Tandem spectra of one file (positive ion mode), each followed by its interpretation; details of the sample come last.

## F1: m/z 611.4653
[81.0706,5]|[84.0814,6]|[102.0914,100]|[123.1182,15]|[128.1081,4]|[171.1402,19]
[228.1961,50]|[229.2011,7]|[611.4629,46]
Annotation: By mass alone: 84.0814 C5H10N+, 81.0706 C6H9+. Tentative formulas, best first: C34H63N2O7+ (score 0.09, explains 64%). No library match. It comes off at 3.6 min.

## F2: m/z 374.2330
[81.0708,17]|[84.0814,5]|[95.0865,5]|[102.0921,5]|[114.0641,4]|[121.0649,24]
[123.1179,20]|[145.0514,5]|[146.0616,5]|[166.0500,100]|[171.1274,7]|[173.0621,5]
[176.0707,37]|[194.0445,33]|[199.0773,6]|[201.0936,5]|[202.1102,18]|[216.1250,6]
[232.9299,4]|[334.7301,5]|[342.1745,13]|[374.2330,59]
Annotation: Tentative composition C22H32NO4+. It comes off at 3.8 min.
Annotated peaks: 374.2330 C22H32NO4+ (precursor); 194.0445 C9H8NO4+; 176.0707 C10H10NO2+; 166.0500 C8H8NO3+; 121.0649 C8H9O+; 102.0921 C5H12NO+; 95.0865 C7H11+; 84.0814 C5H10N+; 81.0708 C6H9+

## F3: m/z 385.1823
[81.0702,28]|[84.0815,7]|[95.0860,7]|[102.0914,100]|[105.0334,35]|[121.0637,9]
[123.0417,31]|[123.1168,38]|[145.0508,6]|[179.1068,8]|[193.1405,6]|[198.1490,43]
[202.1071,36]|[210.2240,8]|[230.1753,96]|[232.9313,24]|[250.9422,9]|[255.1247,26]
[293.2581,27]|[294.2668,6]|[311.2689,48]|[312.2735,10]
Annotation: By mass alone: 95.0860 C7H11+, 84.0815 C5H10N+, 81.0702 C6H9+. No confident formula. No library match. It comes off at 3.8 min.

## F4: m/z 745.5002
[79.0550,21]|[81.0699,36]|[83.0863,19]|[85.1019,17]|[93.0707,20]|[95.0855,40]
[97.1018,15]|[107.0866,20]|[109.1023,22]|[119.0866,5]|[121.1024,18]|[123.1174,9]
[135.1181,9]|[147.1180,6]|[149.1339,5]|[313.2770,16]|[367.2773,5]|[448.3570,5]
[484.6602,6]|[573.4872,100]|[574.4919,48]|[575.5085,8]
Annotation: Ion C40H74O10P+, likely [M+H]+ of C40H73O10P; structure open. Class: Glycerophospholipids. This scan alone may not settle the call. It comes off at 4.1 min.
Annotated peaks: 573.4872 C37H65O4+; 97.1018 C7H13+; 95.0855 C7H11+; 93.0707 C7H9+; 85.1019 C6H13+; 83.0863 C6H11+; 81.0699 C6H9+; 79.0550 C6H7+

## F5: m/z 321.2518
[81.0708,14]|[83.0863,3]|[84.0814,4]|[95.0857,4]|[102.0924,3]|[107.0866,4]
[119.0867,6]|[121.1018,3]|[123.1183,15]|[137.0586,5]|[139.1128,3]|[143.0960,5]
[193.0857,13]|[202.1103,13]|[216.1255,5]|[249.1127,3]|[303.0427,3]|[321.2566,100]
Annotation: By mass alone: 139.1128 C9H15O+, 121.1018 C9H13+, 107.0866 C8H11+, 102.0924 C5H12NO+, 95.0857 C7H11+, 84.0814 C5H10N+, 83.0863 C6H11+, 81.0708 C6H9+. Often a marker: 84.0814 (lysine or pipecolate immonium); isomers are possible. No confident formula. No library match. It comes off at 4.2 min.

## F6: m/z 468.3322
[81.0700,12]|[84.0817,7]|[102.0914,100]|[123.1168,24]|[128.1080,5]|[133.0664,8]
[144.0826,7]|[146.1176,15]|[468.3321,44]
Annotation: By mass alone: 128.1080 C7H14NO+, 84.0817 C5H10N+, 81.0700 C6H9+. No confident formula. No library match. It comes off at 4.2 min.

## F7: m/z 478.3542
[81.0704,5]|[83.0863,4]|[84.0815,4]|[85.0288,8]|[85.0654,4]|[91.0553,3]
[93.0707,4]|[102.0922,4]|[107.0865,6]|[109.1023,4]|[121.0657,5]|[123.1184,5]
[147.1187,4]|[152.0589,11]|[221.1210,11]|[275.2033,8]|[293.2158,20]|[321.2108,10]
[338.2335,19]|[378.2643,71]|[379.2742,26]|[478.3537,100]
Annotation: By mass alone: 121.0657 C8H9O+, 107.0865 C8H11+, 102.0922 C5H12NO+, 93.0707 C7H9+, 85.0654 C5H9O+, 85.0288 C4H5O2+, 84.0815 C5H10N+, 83.0863 C6H11+, 81.0704 C6H9+. No confident formula. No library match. It comes off at 4.2 min.

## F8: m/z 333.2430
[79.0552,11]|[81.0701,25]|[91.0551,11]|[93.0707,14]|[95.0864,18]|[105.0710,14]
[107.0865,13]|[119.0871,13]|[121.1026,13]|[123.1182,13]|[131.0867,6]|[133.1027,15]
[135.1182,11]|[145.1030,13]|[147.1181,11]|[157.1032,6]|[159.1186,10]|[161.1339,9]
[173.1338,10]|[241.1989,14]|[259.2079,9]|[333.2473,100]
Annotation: By mass alone: 107.0865 C8H11+, 95.0864 C7H11+, 93.0707 C7H9+, 91.0551 C7H7+, 81.0701 C6H9+, 79.0552 C6H7+. Often a marker: 91.0551 (benzyl or tropylium); isomers are possible. No confident formula. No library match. It comes off at 4.3 min.

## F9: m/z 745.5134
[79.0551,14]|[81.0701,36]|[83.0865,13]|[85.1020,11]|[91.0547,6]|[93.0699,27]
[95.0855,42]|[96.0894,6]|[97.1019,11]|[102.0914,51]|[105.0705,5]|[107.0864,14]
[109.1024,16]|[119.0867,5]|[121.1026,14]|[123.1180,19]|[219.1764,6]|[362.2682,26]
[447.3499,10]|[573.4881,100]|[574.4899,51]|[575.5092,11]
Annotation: By mass alone: 107.0864 C8H11+, 105.0705 C8H9+, 97.1019 C7H13+, 95.0855 C7H11+, 93.0699 C7H9+, 91.0547 C7H7+, 85.1020 C6H13+, 83.0865 C6H11+, 81.0701 C6H9+, 79.0551 C6H7+. No confident formula. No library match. It comes off at 4.5 min.

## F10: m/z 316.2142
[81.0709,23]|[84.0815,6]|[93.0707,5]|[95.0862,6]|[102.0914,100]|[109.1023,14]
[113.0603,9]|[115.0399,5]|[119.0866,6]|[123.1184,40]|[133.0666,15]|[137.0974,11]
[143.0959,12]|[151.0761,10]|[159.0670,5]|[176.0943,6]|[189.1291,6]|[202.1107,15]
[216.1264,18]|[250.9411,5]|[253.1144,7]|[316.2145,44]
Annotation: Tentative composition C16H30NO5+. This scan alone may not settle the call. It comes off at 4.6 min.
Annotated peaks: 316.2145 C16H30NO5+ (precursor); 151.0761 C9H11O2+; 115.0399 C5H7O3+; 113.0603 C6H9O2+; 95.0862 C7H11+; 93.0707 C7H9+; 81.0709 C6H9+

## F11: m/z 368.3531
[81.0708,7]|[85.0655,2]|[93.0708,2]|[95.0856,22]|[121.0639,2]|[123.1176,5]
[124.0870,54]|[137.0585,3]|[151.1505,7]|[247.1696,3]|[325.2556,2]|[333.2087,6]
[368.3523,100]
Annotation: By mass alone: 95.0856 C7H11+, 81.0708 C6H9+. No confident formula. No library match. It comes off at 4.6 min.

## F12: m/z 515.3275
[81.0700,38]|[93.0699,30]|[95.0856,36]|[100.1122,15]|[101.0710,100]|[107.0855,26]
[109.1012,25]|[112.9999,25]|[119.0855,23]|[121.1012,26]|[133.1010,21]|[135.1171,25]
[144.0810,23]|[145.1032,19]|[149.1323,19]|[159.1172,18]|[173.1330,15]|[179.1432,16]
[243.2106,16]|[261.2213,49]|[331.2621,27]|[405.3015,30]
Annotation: By mass alone: 173.1330 C13H17+, 159.1172 C12H15+, 149.1323 C11H17+, 144.0810 C10H10N+, 135.1171 C10H15+, 133.1010 C10H13+, 121.1012 C9H13+, 119.0855 C9H11+, 109.1012 C8H13+, 107.0855 C8H11+, 101.0710 C4H9N2O+, 100.1122 C6H14N+, 95.0856 C7H11+, 93.0699 C7H9+, 81.0700 C6H9+. Tentative formulas, best first: C33H43N2O3+ (score 0.11, explains 91%). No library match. It comes off at 4.9 min.

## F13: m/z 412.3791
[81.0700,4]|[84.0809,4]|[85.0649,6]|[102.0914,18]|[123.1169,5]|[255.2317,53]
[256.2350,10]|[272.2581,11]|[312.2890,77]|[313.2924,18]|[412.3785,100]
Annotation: Ion C25H50NO3+, likely [M+H]+ of C25H49NO3; structure open. It comes off at 5.3 min.
Annotated peaks: 412.3785 C25H50NO3+ (precursor); 312.2890 C19H38NO2+; 272.2581 C16H34NO2+; 255.2317 C16H31O2+; 102.0914 C5H12NO+; 85.0649 C5H9O+; 84.0809 C5H10N+; 81.0700 C6H9+
Ranked candidates for C25H49NO3 [M+H]+: CCCCCCCCCCCCCC(=O)OCCN1C(C)(C)CC(O)CC1(C)C (in silico) 0.18; not listed 0.82

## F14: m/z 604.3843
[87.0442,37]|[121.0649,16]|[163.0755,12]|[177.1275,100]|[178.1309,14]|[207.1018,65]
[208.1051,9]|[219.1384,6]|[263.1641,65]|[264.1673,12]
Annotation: [M+NH4]+ of C34H50O8, probably Cc1cc(CCC(=O)OCCOCCOCCOC(=O)CCc2cc(C)c(O)c(C(C)(C)C)c2)cc(C(C)(C)C)c1O. Class: Benzene and substituted derivatives. It comes off at 5.4 min.
Annotated peaks: 263.1641 C16H23O3+; 219.1384 C14H19O2+; 207.1018 C12H15O3+; 177.1275 C12H17O+; 163.0755 C10H11O2+; 121.0649 C8H9O+; 87.0442 C4H7O2+
Ranked candidates for C34H50O8 [M+NH4]+: Cc1cc(CCC(=O)OCCOCCOCCOC(=O)CCc2cc(C)c(O)c(C(C)(C)C)c2)cc(C(C)(C)C)c1O 0.85; not listed 0.15

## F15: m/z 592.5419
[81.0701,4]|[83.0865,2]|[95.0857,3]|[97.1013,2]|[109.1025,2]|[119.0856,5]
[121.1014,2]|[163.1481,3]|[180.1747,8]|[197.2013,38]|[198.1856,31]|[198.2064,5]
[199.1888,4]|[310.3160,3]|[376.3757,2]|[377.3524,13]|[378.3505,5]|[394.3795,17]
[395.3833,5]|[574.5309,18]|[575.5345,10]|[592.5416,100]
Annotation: Tentatively 1,14,27-triazacyclononatriacontane-2,15,28-trione, O=C1CCCCCCCCCCCNC(=O)CCCCCCCCCCCNC(=O)CCCCCCCCCCCN1 (C36H69N3O3, [M+H]+). It comes off at 5.5 min.
Annotated peaks: 592.5416 C36H70N3O3+ (precursor); 574.5309 C36H68N3O2+ (loss of H2O); 394.3795 C24H48N3O+; 377.3524 C24H45N2O+; 198.1856 C12H24NO+; 197.2013 C12H25N2+; 180.1747 C12H22N+; 163.1481 C12H19+; 121.1014 C9H13+; 119.0856 C9H11+; 97.1013 C7H13+; 95.0857 C7H11+; 83.0865 C6H11+; 81.0701 C6H9+
Ranked candidates for C36H69N3O3 [M+H]+: 1,14,27-triazacyclononatriacontane-2,15,28-trione, O=C1CCCCCCCCCCCNC(=O)CCCCCCCCCCCNC(=O)CCCCCCCCCCCN1 0.51; not listed 0.49

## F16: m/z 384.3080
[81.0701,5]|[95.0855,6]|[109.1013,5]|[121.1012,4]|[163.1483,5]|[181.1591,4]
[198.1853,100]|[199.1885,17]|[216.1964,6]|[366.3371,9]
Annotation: By mass alone: 163.1483 C12H19+, 109.1013 C8H13+, 95.0855 C7H11+, 81.0701 C6H9+. No confident formula. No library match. It comes off at 5.5 min.

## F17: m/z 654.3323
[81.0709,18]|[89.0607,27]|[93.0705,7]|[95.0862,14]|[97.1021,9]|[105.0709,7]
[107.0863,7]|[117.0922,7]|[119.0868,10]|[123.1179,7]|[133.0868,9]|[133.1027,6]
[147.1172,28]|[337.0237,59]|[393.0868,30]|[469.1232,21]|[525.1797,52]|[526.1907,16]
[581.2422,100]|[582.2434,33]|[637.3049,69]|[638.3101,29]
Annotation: Tentative composition C33H54NO8P2+. This spectrum alone may not be enough to confirm it. It comes off at 5.6 min.
Annotated peaks: 637.3049 C33H51O8P2+ (loss of NH3); 581.2422 C29H43O8P2+ (loss of C4H11N); 526.1907 C25H36O8P2+•; 525.1797 C25H35O8P2+; 393.0868 C15H23O8P2+; 337.0237 C11H15O8P2+; 147.1172 C11H15+; 107.0863 C8H11+; 105.0709 C8H9+; 97.1021 C7H13+; 95.0862 C7H11+; 93.0705 C7H9+; 81.0709 C6H9+
Ranked candidates for C33H50O8P2 [M+NH4]+: CC(C)(C)c1ccc(OP2(=O)OCC3(CO2)COP(=O)(Oc2ccc(C(C)(C)C)cc2C(C)(C)C)OC3)c(C(C)(C)C)c1 0.30; not listed 0.70

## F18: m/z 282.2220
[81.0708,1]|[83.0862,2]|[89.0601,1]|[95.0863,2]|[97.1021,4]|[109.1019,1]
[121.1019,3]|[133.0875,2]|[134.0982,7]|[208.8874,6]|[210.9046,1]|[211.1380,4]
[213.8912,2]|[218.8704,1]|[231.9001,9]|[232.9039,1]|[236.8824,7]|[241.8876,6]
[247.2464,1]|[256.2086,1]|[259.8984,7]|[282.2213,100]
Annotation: By mass alone: 121.1019 C9H13+, 109.1019 C8H13+, 97.1021 C7H13+, 95.0863 C7H11+, 83.0862 C6H11+, 81.0708 C6H9+. No confident formula. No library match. It comes off at 5.7 min.

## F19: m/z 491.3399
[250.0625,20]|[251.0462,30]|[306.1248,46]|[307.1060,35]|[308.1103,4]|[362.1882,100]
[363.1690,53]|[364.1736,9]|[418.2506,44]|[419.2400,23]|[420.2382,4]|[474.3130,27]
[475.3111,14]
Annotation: Tentative composition C28H48N2O3P+. Another ion of the same compound would help confirm this. It comes off at 5.8 min.
Annotated peaks: 475.3111 C27H44N2O3P+ (loss of CH4); 474.3130 C28H45NO3P+ (loss of NH3); 418.2506 C24H37NO3P+ (loss of C4H11N); 362.1882 C20H29NO3P+; 306.1248 C16H21NO3P+; 250.0625 C12H13NO3P+

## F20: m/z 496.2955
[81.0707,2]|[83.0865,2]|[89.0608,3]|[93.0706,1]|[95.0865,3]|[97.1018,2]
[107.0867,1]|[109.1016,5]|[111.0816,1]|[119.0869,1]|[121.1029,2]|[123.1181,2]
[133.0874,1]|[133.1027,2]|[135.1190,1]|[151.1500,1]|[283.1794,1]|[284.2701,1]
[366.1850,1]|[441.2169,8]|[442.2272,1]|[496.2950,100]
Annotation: Tentative composition C28H44NNaO3P+. Another ion of the same compound would help confirm this. It comes off at 5.8 min.

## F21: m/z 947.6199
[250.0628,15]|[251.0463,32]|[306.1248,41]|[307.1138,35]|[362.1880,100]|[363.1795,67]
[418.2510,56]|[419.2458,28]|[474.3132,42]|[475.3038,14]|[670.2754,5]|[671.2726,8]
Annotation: Tentative composition C56H89N2O6P2+. Another ion of the same compound would help confirm this. It comes off at 5.8 min.
Annotated peaks: 250.0628 C12H13NO3P+

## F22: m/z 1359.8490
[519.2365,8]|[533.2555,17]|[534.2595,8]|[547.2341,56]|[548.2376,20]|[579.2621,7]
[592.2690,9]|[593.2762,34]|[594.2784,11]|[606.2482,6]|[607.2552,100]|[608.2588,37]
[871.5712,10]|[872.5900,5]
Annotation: Composition C80H120NaO16+; not identified further. Another ion of the same compound would help confirm this. Much of the strong signal is not assigned to this ion. It comes off at 5.8 min.

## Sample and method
Organism: Zea mays
MS platform: Q-Exactive
Preparation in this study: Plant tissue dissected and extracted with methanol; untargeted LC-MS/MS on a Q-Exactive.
Run details: treatment: untreated control; material: corn plant tissue; extract: methanol
Title: Corn-Bacillus Interaction V
Accession: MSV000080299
